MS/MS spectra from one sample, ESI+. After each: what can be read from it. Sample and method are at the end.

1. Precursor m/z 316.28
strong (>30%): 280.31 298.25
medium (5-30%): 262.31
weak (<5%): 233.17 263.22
Best ion formula, uncertain: C18H38NO3+. A better scan would help confirm this. Eluted at 1831 s. Energy setting: 35.

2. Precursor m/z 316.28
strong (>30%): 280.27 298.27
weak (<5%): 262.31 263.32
Best ion formula, uncertain: C18H38NO3+. A better scan would help confirm this. Eluted at 1821 s. Energy setting: 35.

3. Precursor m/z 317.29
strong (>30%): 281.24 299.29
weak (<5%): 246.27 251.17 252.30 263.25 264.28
Best ion formula, uncertain: C18H38NO3+. What was isolated is the M+1 isotope of that ion. Eluted at 1827 s. Energy setting: 35.

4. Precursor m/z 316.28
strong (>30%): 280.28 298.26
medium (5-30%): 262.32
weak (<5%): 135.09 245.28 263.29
Best ion formula, uncertain: C18H38NO3+. A better scan would help confirm this. Eluted at 1825 s. Energy setting: 35.

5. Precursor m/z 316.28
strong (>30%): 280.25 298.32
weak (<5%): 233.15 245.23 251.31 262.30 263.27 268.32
Best ion formula, uncertain: C18H38NO3+. A better scan would help confirm this. Eluted at 1829 s. Energy setting: 35.

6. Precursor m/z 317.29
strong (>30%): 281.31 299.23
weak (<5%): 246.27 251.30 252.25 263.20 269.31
Best ion formula, uncertain: C18H38NO3+. What was isolated is the M+1 isotope of that ion. Eluted at 1825 s. Energy setting: 35.

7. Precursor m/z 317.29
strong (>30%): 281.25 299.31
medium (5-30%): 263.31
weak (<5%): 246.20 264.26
Best ion formula, uncertain: C18H38NO3+. What was isolated is the M+1 isotope of that ion. Eluted at 1822 s. Energy setting: 35.

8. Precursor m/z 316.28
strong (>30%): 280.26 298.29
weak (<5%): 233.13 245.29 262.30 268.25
Best ion formula, uncertain: C18H38NO3+. A better scan would help confirm this. Eluted at 1827 s. Energy setting: 35.

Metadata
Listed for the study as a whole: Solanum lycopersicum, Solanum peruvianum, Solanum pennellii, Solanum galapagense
Instrument: LTQ-FT (Thermo Fisher Scientific)
Sample: cultivar: LA1777; organism: Solanum habrochaites; tissue: fruit
Dataset: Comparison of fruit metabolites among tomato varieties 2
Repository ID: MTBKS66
